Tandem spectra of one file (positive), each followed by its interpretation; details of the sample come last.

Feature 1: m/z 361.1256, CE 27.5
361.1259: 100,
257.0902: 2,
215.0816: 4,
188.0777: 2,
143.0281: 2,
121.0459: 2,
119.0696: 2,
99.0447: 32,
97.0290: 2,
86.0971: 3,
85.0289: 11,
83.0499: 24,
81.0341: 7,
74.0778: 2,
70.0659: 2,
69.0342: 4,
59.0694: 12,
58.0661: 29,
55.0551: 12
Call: Small ions: 99.0447 C5H7O2+, 97.0290 C5H5O2+, 86.0971 C5H12N+, 85.0289 C4H5O2+, 81.0341 C5H5O+, 70.0659 C4H8N+, 69.0342 C4H5O+. No confident formula. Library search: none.

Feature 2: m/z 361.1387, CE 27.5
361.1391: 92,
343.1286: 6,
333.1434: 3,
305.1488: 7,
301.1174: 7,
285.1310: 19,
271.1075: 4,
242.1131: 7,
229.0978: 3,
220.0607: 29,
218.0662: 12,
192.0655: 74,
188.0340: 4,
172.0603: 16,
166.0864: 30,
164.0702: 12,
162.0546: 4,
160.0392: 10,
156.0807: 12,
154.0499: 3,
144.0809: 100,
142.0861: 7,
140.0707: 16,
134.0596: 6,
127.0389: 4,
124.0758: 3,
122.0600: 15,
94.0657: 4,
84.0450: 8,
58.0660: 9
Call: Best ion formula, uncertain: C18H21N2O6+. (p = 0.63).
Peak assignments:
  58.0660: C3H8N+
  84.0450: C4H6NO+
  122.0600: C7H8NO+
  134.0596: C8H8NO+
  140.0707: C7H10NO2+
  142.0861: C7H12NO2+
  144.0809: C10H10N+
  156.0807: C11H10N+
  160.0392: C9H6NO2+
  164.0702: C9H10NO2+
  166.0864: C9H12NO2+
  172.0603: C7H10NO4+
  192.0655: C10H10NO3+
  218.0662: C8H12NO6+
  220.0607: C11H10NO4+
  301.1174: C16H17N2O4+ loss of C2H4O2
  305.1488: C16H21N2O4+ loss of C2O2
  343.1286: C18H19N2O5+ loss of H2O
  361.1391: C18H21N2O6+ precursor

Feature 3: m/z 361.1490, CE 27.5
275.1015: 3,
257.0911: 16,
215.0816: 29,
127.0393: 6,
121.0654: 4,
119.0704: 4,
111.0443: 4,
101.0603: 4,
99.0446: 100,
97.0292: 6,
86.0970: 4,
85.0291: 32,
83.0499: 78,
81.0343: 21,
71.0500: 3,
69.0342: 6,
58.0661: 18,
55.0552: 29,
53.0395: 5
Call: Small ions: 127.0393 C6H7O3+, 99.0446 C5H7O2+, 97.0292 C5H5O2+, 85.0291 C4H5O2+, 83.0499 C5H7O+, 69.0342 C4H5O+. No confident formula. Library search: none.

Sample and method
Study organism: Coptis chinensis
Mass spectrometer: Q Exactive
Dataset: Reference metabolome of Coptis chinensis, several tissues, redundant spectra removed
